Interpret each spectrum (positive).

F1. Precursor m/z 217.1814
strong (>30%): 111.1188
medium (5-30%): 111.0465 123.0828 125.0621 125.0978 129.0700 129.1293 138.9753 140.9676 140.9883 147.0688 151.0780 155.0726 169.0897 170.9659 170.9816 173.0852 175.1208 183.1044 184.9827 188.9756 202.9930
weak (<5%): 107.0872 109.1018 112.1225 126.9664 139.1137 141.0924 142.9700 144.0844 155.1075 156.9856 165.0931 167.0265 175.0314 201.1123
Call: Ion formula probably C12H25O3+. The call may need more than this one scan. Much of the strong signal is not assigned to this ion. Observed at 18.9 min.

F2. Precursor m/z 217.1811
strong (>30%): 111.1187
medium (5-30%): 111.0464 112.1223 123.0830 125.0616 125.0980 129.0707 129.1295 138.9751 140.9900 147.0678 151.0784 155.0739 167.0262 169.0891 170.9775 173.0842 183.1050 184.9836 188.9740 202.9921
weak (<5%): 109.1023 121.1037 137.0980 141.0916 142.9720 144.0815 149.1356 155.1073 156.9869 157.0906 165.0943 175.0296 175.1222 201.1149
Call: Ion formula probably C12H25O3+. The call may need more than this one scan. Much of the strong signal is not assigned to this ion. Observed at 19.0 min.

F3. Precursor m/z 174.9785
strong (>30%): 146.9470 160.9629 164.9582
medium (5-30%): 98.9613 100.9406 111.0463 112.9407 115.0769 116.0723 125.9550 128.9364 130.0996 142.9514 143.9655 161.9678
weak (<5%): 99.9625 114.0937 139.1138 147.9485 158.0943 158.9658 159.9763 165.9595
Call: Reads as inorganic or metal-containing ion. Estimated probability 0.80. Observed at 19.4 min.

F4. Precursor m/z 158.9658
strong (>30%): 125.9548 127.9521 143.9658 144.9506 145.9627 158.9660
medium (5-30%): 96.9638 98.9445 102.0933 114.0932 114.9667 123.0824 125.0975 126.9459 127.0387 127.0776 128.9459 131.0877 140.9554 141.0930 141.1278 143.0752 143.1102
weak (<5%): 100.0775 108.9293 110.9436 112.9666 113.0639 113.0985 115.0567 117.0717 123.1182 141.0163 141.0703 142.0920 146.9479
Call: Reads as inorganic or metal-containing ion. Estimated probability 0.80. Observed at 19.5 min.

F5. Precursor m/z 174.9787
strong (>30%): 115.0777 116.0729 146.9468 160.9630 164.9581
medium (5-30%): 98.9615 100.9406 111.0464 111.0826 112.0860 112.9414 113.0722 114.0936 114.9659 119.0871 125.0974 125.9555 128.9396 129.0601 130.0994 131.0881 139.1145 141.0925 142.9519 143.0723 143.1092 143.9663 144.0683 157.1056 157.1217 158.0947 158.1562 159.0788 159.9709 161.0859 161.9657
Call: Reads as inorganic or metal-containing ion. This scan alone may not settle the call. Estimated probability 0.76. Observed at 19.6 min.

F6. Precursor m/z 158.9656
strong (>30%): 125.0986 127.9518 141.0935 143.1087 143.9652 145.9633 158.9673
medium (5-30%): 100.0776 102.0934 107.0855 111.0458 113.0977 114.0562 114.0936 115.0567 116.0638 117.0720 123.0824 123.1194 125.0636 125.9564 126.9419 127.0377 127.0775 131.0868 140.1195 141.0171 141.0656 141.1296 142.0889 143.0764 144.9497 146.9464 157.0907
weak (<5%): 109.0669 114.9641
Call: Reads as inorganic or metal-containing ion. This scan alone may not settle the call. Estimated probability 0.73. Observed at 19.6 min.

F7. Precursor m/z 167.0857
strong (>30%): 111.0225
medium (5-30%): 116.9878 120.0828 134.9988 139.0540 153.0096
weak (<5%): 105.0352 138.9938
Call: Probably not a sample metabolite as such: calcium adduct ion, CaC7H15N2+. Estimated probability 0.69. Observed at 19.6 min.

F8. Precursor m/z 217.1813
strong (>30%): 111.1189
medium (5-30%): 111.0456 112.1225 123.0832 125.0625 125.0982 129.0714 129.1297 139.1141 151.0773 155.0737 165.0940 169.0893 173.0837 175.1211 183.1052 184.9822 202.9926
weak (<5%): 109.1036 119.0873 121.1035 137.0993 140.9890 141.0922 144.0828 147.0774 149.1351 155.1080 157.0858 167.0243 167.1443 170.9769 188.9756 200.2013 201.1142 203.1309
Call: Ion formula probably C12H25O3+. The call may need more than this one scan. Much of the strong signal is not assigned to this ion. Observed at 20.0 min.

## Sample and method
MS platform: Bruker qTOF
Preparation in this study: 1 micromolar amino acid standard mix analysed on a Bruker HD qTOF.
Run details: run type: standard; material: amino acid standard mix, 1 micromolar
Dataset: amino acid standard
